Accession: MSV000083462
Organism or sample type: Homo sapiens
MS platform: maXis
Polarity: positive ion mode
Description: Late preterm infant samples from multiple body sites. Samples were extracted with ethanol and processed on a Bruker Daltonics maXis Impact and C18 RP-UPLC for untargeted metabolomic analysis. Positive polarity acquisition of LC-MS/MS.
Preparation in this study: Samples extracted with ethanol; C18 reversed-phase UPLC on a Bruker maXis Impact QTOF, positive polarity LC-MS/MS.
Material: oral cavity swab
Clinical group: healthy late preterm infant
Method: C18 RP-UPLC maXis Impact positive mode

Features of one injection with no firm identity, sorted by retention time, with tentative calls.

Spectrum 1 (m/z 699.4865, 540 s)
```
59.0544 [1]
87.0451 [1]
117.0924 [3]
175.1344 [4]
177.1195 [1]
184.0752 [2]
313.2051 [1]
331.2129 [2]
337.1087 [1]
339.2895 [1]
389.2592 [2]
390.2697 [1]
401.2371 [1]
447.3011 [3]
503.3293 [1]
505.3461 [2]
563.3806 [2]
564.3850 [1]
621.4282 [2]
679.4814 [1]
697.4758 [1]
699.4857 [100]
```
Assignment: Neutral losses: HF to 679.4814. By mass alone: 87.0451 C4H7O2+.

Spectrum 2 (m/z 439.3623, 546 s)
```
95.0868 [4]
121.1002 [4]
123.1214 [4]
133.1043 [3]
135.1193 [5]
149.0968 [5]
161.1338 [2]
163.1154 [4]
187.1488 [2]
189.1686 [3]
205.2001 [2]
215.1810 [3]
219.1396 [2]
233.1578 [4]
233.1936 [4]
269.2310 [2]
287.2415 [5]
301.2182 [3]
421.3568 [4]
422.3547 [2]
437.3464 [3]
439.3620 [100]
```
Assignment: The ion is C30H47O2+. A better scan would help confirm this.

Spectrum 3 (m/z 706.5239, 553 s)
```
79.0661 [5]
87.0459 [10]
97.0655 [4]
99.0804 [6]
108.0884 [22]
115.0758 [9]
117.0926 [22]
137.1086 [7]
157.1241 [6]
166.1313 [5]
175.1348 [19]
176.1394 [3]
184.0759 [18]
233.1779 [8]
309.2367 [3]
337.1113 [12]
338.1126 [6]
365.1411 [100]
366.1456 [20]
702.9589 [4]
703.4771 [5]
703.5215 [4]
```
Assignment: By mass alone: 137.1086 C8H13N2+, 87.0459 C4H7O2+.

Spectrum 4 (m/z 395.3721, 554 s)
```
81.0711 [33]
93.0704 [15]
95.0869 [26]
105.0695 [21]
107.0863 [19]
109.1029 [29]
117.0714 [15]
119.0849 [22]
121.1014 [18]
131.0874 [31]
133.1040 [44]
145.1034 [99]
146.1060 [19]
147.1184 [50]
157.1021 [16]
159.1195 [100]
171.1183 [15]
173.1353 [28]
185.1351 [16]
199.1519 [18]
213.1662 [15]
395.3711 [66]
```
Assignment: Ion formula probably C29H47+. A better scan would help confirm this.

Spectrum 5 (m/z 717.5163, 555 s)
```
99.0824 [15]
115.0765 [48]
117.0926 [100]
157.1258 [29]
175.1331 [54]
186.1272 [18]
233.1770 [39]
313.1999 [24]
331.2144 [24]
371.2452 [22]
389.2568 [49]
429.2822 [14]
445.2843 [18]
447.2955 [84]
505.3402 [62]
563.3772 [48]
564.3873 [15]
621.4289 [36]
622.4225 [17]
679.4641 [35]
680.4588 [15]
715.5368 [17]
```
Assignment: By mass alone: 99.0824 C6H11O+. Tentative formulas, best first: C39H73O11+, score 0.15.

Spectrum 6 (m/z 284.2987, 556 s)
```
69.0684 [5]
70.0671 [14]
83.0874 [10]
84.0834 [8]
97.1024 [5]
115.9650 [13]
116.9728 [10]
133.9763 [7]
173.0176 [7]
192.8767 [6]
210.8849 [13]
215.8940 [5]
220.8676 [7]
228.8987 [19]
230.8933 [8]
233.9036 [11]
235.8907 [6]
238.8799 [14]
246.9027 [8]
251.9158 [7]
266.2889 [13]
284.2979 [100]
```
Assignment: Reads as inorganic or metal-containing ion. Confidence 0.80.

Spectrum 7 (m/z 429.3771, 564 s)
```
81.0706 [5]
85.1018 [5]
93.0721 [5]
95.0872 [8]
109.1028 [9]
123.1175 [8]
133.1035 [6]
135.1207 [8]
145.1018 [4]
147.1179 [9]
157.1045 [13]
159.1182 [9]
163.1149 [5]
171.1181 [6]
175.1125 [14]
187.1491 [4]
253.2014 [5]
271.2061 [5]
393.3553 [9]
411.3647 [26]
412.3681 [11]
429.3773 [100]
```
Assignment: The ion is C29H49O2+. Likely class: Steroids and steroid derivatives. A better scan would help confirm this. Confidence 0.98.
Structure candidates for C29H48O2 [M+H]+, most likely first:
CCC(CCC(C)C1CCC2C3C(=O)C=C4CC(O)CCC4(C)C3CCC12C)C(C)C (27%)
CCC(CCC(C)C1CCC2C3C(C=O)=C4CC(O)CCC4(C)C3CCC12C)C(C)C (15%)
Stigmastane-3,6-dione, CCC(CCC(C)C1CCC2C3CC(=O)C4CC(=O)CCC4(C)C3CCC12C)C(C)C (14%)
CCC(CCC(C)C1CCC2C3C(=O)C(=O)C4CCCCC4(C)C3CCC12C)C(C)C (4%)
not listed (40%)
Assigned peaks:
81.0706 = C6H9+
85.1018 = C6H13+
95.0872 = C7H11+
109.1028 = C8H13+
123.1175 = C9H15+
145.1018 = C11H13+
147.1179 = C11H15+
159.1182 = C12H15+
171.1181 = C13H15+
175.1125 = C12H15O+
187.1491 = C14H19+
271.2061 = C19H27O+
393.3553 = C29H45+
411.3647 = C29H47O+
429.3773 = precursor

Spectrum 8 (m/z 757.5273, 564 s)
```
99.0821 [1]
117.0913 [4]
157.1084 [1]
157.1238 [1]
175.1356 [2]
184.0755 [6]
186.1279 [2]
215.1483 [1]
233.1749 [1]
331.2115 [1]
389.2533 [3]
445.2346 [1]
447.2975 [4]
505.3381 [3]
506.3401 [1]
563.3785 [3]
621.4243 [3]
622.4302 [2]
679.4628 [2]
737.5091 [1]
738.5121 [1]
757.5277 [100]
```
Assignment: Ion formula probably C42H75N2NaO6P+. Another ion of the same compound would help confirm this. Confidence 0.87.
Assigned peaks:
99.0821 = C6H11O+
117.0913 = C6H13O2+
157.1238 = C9H17O2+
757.5277 = precursor

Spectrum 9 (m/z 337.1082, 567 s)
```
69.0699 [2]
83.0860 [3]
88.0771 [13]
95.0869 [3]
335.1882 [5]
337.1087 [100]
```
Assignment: Ion formula probably C18H18NaO5+. A better scan would help confirm this.

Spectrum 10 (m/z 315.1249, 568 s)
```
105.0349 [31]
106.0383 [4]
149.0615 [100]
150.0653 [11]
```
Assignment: [M+H]+ of C18H18O5; probably Diethylene glycol dibenzoate, O=C(OCCOCCOC(=O)c1ccccc1)c1ccccc1 or a near isomer. Confidence 0.89.
Structure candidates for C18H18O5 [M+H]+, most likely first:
Diethylene glycol dibenzoate, O=C(OCCOCCOC(=O)c1ccccc1)c1ccccc1 (45%)
not listed (55%)
Assigned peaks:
105.0349 = C7H5O+
149.0615 = C9H9O2+

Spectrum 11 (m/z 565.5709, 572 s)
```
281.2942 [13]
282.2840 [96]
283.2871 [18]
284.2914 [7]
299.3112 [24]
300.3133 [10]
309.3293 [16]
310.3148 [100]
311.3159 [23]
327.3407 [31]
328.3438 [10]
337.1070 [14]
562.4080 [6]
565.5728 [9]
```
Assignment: The ion is C36H73N2O2+. A better scan would help confirm this. Much of the strong signal is not assigned to this ion.

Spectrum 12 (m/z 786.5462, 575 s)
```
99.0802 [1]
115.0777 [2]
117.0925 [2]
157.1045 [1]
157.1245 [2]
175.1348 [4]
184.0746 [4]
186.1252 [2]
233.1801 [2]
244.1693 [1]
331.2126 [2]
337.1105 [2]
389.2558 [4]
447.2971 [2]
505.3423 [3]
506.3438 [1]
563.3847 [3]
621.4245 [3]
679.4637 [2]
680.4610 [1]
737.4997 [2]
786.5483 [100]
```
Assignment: Ion formula probably C44H78NNaO7P+. Another ion of the same compound would help confirm this. Confidence 0.72.
Assigned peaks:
99.0802 = C6H11O+
117.0925 = C6H13O2+
157.1245 = C9H17O2+
175.1348 = C9H19O3+
186.1252 = C11H17NNa+
786.5483 = precursor

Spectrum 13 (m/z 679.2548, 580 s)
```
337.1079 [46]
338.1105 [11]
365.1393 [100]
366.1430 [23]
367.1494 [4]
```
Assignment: Tentative formulas, best first: C40H39O10+, score 0.19; C33H43O15+, score 0.14.

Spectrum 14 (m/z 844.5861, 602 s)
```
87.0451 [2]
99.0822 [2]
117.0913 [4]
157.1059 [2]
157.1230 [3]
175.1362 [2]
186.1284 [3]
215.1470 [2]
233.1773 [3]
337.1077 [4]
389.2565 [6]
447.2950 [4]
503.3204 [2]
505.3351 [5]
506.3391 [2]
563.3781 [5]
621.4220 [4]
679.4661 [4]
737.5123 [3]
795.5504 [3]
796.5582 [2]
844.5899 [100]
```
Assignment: By mass alone: 99.0822 C6H11O+, 87.0451 C4H7O2+.

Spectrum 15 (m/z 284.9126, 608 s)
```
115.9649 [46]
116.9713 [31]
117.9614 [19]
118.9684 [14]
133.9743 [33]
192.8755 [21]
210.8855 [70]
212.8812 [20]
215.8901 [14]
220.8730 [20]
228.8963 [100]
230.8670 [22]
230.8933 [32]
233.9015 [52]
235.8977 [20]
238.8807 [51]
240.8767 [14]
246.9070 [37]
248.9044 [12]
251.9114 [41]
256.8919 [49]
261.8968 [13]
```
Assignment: Reads as inorganic or metal-containing ion. Confidence 0.80.

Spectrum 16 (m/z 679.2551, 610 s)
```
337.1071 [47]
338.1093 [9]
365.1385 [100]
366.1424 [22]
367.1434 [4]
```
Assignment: Tentative formulas, best first: C40H39O10+, score 0.15.

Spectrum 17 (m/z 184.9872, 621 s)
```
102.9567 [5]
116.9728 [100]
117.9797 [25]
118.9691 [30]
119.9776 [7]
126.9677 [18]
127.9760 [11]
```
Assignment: Reads as inorganic or metal-containing ion. Confidence 0.80.

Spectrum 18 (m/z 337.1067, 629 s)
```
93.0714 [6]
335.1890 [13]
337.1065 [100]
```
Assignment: The ion is C18H18NaO5+. Another ion of the same compound would help confirm this.

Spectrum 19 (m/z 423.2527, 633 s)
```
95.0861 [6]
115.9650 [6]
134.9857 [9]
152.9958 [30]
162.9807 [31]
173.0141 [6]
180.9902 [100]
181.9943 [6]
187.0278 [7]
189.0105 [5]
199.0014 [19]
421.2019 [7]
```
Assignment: Tentatively dibutyl 2-dibutoxyphosphorylbutanedioate, CCCCOC(=O)CC(C(=O)OCCCC)P(=O)(OCCCC)OCCCC (C20H39O7P, [M+H]+). A better scan would help confirm this. Confidence 0.56.
Structure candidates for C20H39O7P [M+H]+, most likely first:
dibutyl 2-dibutoxyphosphorylbutanedioate, CCCCOC(=O)CC(C(=O)OCCCC)P(=O)(OCCCC)OCCCC (56%)
not listed (44%)
Assigned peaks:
95.0861 = C7H11+
134.9857 = C3H4O4P+
152.9958 = C3H6O5P+
162.9807 = C4H4O5P+
180.9902 = C4H6O6P+

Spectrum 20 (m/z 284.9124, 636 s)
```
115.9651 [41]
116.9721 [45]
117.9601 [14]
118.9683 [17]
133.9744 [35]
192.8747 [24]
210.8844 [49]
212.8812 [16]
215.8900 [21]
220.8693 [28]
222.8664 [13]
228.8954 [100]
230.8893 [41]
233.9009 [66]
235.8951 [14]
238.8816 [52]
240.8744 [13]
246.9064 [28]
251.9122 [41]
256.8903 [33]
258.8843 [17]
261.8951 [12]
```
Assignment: Reads as inorganic or metal-containing ion. Confidence 0.80.

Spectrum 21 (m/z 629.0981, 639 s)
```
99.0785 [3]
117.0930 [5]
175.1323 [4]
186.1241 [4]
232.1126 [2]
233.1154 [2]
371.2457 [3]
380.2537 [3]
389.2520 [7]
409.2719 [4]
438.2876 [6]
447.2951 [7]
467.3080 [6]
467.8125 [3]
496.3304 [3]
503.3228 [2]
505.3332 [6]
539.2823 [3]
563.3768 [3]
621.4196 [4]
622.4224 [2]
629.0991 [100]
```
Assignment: By mass alone: 117.0930 C6H13O2+.

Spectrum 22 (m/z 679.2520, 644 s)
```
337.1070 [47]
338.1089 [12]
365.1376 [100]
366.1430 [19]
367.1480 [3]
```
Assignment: Tentative formulas, best first: C40H39O10+, score 0.14.
